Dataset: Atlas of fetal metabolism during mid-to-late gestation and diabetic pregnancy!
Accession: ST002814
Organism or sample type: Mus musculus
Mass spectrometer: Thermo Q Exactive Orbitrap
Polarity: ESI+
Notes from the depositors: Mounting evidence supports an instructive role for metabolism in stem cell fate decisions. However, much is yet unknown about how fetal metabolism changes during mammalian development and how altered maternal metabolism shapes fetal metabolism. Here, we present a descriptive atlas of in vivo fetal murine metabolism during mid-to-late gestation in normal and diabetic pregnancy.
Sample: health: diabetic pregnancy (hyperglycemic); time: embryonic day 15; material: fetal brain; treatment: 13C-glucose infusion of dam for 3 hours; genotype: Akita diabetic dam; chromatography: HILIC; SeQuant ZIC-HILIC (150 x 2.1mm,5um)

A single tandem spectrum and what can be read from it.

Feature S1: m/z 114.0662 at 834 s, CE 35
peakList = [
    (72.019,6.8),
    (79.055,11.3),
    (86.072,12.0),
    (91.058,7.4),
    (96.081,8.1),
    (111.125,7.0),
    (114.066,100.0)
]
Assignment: Ion formula C4H8N3O+; adduct and structure open. A better scan would help confirm this. The spectrum may be mixed.
